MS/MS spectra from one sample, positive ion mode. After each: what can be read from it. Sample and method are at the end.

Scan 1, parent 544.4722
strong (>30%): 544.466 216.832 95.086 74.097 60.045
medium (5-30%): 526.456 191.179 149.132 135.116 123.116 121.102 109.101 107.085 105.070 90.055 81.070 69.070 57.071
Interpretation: Low-mass fragments fit 149.132 C11H17+, 109.101 C8H13+, 105.070 C8H9+, 95.086 C7H11+, 90.055 C3H8NO2+, 81.070 C6H9+, 74.097 C4H12N+, 69.070 C5H9+. tR 9.9 min.

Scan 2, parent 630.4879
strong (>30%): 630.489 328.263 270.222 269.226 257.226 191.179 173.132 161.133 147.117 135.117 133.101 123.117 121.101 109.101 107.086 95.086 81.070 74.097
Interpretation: Low-mass fragments fit 173.132 C13H17+, 161.133 C12H17+, 147.117 C11H15+, 135.117 C10H15+, 123.117 C9H15+, 109.101 C8H13+, 107.086 C8H11+, 95.086 C7H11+, 81.070 C6H9+, 74.097 C4H12N+. tR 10.2 min.

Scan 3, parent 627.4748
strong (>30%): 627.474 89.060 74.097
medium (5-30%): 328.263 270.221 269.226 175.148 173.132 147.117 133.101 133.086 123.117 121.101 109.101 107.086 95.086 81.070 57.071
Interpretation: Low-mass fragments fit 123.117 C9H15+, 109.101 C8H13+, 107.086 C8H11+, 95.086 C7H11+, 89.060 C4H9O2+, 81.070 C6H9+, 74.097 C4H12N+. Possible markers: 89.060 (polyethylene glycol unit). tR 10.2 min.

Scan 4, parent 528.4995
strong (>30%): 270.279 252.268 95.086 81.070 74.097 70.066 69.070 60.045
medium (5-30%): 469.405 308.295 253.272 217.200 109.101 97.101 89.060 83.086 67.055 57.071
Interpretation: Likely formula C32H65NO4 ([M+H]+, ion C32H66NO4+). Class: Sphingolipids. tR 9.9 min.
Peak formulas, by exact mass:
252.268 = C17H34N+
109.101 = C8H13+
97.101 = C7H13+
95.086 = C7H11+
83.086 = C6H11+
81.070 = C6H9+
74.097 = C4H12N+
70.066 = C4H8N+
69.070 = C5H9+
67.055 = C5H7+
60.045 = C2H6NO+
57.071 = C4H9+

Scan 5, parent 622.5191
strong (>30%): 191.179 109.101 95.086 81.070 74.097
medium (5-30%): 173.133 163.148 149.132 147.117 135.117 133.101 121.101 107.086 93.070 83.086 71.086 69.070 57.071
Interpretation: Ranked ion formulas (unconfirmed): C41H68NO3+ 0.71. Under C41H68NO3+: peaks explained: 191.179 C14H23+, 173.133 C13H17+, 163.148 C12H19+, 149.132 C11H17+, 147.117 C11H15+, 135.117 C10H15+, 109.101 C8H13+, 107.086 C8H11+, 95.086 C7H11+, 93.070 C7H9+, 83.086 C6H11+, 81.070 C6H9+, 74.097 C4H12N+, 71.086 C5H11+, 69.070 C5H9+, 57.071 C4H9+. tR 10.1 min.

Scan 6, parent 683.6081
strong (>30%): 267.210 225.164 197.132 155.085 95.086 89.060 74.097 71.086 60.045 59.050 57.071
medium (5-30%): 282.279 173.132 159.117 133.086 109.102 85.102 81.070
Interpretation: Low-mass fragments fit 173.132 C13H17+, 159.117 C12H15+, 155.085 C12H11+, 109.102 C8H13+, 95.086 C7H11+, 89.060 C4H9O2+, 85.102 C6H13+, 81.070 C6H9+, 74.097 C4H12N+, 71.086 C5H11+. Possible markers: 89.060 (polyethylene glycol unit). tR 10.3 min.

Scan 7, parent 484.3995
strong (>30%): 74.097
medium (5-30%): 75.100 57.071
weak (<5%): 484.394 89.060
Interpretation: Ranked ion formulas (unconfirmed): C28H54NO5+ 0.83. Top candidate: [M+H]+ of C28H53NO5. Under C28H54NO5+: fragment formulas: 74.097 C4H12N+, 57.071 C4H9+. tR 10.3 min.

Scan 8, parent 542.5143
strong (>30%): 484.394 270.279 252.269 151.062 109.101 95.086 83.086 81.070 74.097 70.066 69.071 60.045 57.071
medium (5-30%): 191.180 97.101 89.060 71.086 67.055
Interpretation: Best ion formula, uncertain: C33H68NO4+. tR 10.3 min.
Peak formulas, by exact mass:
270.279 = C17H36NO+
252.269 = C17H34N+
191.180 = C14H23+
109.101 = C8H13+
97.101 = C7H13+
95.086 = C7H11+
83.086 = C6H11+
81.070 = C6H9+
74.097 = C4H12N+
71.086 = C5H11+
70.066 = C4H8N+
69.071 = C5H9+
67.055 = C5H7+
60.045 = C2H6NO+
57.071 = C4H9+

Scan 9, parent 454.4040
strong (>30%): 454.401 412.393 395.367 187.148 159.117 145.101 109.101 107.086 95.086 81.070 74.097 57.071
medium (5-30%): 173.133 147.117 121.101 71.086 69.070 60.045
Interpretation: Ranked ion formulas (unconfirmed): C31H52NO+ 0.85. Top candidate: [M+H]+ of C31H51NO. Under C31H52NO+: main product ions: 412.393 C29H50N+, 395.367 C29H47+, 187.148 C14H19+, 173.133 C13H17+, 159.117 C12H15+, 147.117 C11H15+, 145.101 C11H13+, 109.101 C8H13+, 107.086 C8H11+, 95.086 C7H11+, 81.070 C6H9+, 74.097 C4H12N+, 71.086 C5H11+, 69.070 C5H9+, 60.045 C2H6NO+, 57.071 C4H9+. Precursor loses C2H2O to 412.393. tR 9.9 min.

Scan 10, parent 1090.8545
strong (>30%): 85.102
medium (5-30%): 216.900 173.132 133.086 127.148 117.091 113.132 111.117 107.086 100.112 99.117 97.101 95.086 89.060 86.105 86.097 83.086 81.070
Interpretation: Low-mass fragments fit 127.148 C9H19+, 117.091 C6H13O2+, 113.132 C8H17+, 111.117 C8H15+, 107.086 C8H11+, 100.112 C6H14N+, 99.117 C7H15+, 97.101 C7H13+, 95.086 C7H11+, 89.060 C4H9O2+, 86.097 C5H12N+, 85.102 C6H13+, 81.070 C6H9+. Possible markers: 89.060 (polyethylene glycol unit). tR 10.5 min.

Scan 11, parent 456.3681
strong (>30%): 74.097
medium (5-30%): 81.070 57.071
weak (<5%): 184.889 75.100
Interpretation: Best ion formula, uncertain: C26H50NO5+. tR 10.2 min.
Peak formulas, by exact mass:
81.070 = C6H9+
74.097 = C4H12N+
57.071 = C4H9+

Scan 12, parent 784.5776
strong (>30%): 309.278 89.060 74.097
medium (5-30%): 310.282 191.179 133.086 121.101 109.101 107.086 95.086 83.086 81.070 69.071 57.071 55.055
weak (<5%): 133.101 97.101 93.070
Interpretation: The ion is C40H82NO13+. tR 10.3 min.

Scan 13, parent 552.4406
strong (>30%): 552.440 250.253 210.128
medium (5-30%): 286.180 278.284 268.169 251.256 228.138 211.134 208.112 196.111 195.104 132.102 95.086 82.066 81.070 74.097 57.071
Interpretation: Low-mass fragments fit 132.102 C6H14NO2+, 95.086 C7H11+, 82.066 C5H8N+, 81.070 C6H9+, 74.097 C4H12N+. tR 9.9 min.

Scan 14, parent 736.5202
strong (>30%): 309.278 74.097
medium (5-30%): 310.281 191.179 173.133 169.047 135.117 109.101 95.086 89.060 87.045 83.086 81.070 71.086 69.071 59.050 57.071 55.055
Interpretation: Low-mass fragments fit 173.133 C13H17+, 109.101 C8H13+, 95.086 C7H11+, 89.060 C4H9O2+, 87.045 C4H7O2+, 83.086 C6H11+, 81.070 C6H9+, 74.097 C4H12N+, 71.086 C5H11+. tR 10.3 min.

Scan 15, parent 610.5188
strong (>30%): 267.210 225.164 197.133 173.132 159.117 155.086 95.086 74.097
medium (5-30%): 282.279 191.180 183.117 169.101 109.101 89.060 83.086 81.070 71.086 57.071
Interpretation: Ranked ion formulas (unconfirmed): C40H68NO3+ 0.83. Under C40H68NO3+: fragments: 282.279 C18H36NO+, 267.210 C20H27+, 225.164 C17H21+, 197.133 C15H17+, 191.180 C14H23+, 183.117 C14H15+, 173.132 C13H17+, 169.101 C13H13+, 159.117 C12H15+, 155.086 C12H11+, 109.101 C8H13+, 95.086 C7H11+, 83.086 C6H11+, 81.070 C6H9+, 74.097 C4H12N+, 71.086 C5H11+, 57.071 C4H9+. tR 10.3 min.

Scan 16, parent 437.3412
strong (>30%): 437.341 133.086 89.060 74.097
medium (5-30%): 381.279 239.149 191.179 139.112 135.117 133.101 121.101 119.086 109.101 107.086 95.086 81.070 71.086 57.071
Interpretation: Best ion formula, uncertain: C30H45O2+. tR 10.1 min.
Peak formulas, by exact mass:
437.341 = C30H45O2+ (precursor)
381.279 = C26H37O2+ (C4H8 lost)
191.179 = C14H23+
139.112 = C9H15O+
135.117 = C10H15+
119.086 = C9H11+
109.101 = C8H13+
107.086 = C8H11+
95.086 = C7H11+
81.070 = C6H9+
71.086 = C5H11+
57.071 = C4H9+

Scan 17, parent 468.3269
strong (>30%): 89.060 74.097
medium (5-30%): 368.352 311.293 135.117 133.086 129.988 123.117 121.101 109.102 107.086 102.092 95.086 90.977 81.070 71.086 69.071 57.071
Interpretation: Low-mass fragments fit 135.117 C10H15+, 123.117 C9H15+, 109.102 C8H13+, 107.086 C8H11+, 102.092 C5H12NO+, 95.086 C7H11+, 89.060 C4H9O2+, 81.070 C6H9+, 74.097 C4H12N+, 71.086 C5H11+. Possible markers: 89.060 (polyethylene glycol unit). tR 10.2 min.

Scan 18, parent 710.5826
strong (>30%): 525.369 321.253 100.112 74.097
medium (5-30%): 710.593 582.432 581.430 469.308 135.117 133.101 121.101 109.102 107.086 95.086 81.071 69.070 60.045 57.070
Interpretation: Low-mass fragments fit 109.102 C8H13+, 107.086 C8H11+, 100.112 C6H14N+, 95.086 C7H11+, 74.097 C4H12N+, 69.070 C5H9+. tR 9.9 min.

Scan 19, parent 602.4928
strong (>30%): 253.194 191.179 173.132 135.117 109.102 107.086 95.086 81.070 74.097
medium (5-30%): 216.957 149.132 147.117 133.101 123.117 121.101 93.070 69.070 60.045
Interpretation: Ranked ion formulas (unconfirmed): C41H64NO2+ 0.83. Under C41H64NO2+: main product ions: 191.179 C14H23+, 173.132 C13H17+, 149.132 C11H17+, 147.117 C11H15+, 135.117 C10H15+, 123.117 C9H15+, 109.102 C8H13+, 107.086 C8H11+, 95.086 C7H11+, 93.070 C7H9+, 81.070 C6H9+, 74.097 C4H12N+, 69.070 C5H9+, 60.045 C2H6NO+. tR 9.9 min.

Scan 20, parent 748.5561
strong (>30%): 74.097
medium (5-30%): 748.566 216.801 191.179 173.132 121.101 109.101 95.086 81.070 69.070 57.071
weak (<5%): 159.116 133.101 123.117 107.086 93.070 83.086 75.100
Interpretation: Ranked ion formulas (unconfirmed): C40H78NO11+ 0.69. Top candidate: [M+H]+ of C40H77NO11. Under C40H78NO11+: peaks explained: 191.179 C14H23+, 173.132 C13H17+, 159.116 C12H15+, 123.117 C9H15+, 109.101 C8H13+, 107.086 C8H11+, 95.086 C7H11+, 81.070 C6H9+, 74.097 C4H12N+, 69.070 C5H9+, 57.071 C4H9+. tR 10.3 min.

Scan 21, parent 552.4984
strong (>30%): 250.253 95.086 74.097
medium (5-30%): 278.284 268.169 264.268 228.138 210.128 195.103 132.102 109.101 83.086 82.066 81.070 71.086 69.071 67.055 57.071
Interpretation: Low-mass fragments fit 132.102 C6H14NO2+, 109.101 C8H13+, 95.086 C7H11+, 83.086 C6H11+, 82.066 C5H8N+, 81.070 C6H9+, 74.097 C4H12N+, 71.086 C5H11+. tR 10.3 min.

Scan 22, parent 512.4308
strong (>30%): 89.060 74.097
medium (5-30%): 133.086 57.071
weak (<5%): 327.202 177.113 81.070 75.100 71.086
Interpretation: Best ion formula, uncertain: C30H58NO5+. This ion alone may not settle the call. tR 10.4 min.
Peak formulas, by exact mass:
74.097 = C4H12N+
57.071 = C4H9+

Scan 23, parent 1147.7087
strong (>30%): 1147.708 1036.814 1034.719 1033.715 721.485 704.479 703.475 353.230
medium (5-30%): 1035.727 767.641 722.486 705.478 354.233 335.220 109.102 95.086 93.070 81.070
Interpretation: Low-mass fragments fit 109.102 C8H13+, 95.086 C7H11+, 93.070 C7H9+, 81.070 C6H9+. tR 10.4 min.

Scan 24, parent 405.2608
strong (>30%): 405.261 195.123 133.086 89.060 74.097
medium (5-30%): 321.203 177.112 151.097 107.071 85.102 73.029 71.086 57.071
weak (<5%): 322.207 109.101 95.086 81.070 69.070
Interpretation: Best ion formula, uncertain: C22H38NaO5+. This ion alone may not settle the call. tR 10.1 min.
Peak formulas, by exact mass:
405.261 = C22H38NaO5+ (precursor)
195.123 = C8H19O5+
151.097 = C6H15O4+
107.071 = C4H11O3+
85.102 = C6H13+
73.029 = C3H5O2+
71.086 = C5H11+
57.071 = C4H9+

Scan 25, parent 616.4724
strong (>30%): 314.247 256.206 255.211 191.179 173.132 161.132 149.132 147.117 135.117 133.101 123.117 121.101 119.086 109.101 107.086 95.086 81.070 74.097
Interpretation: Ranked ion formulas (unconfirmed): C41H62NO3+ 0.78. Under C41H62NO3+: assigned ions: 256.206 C18H26N+, 255.211 C19H27+, 191.179 C14H23+, 173.132 C13H17+, 161.132 C12H17+, 149.132 C11H17+, 147.117 C11H15+, 135.117 C10H15+, 123.117 C9H15+, 119.086 C9H11+, 109.101 C8H13+, 107.086 C8H11+, 95.086 C7H11+, 81.070 C6H9+, 74.097 C4H12N+. tR 10.0 min.

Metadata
Source given for the study: environmental samples
Mass spectrometer: Q Exactive HF
Preparation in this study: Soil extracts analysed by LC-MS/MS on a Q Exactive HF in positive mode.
Method: positive mode LC-MS/MS, Q Exactive HF
Material: forest soil
Setting: forest
Dataset: Tuebingen Forest Soil Meta-Metabolome
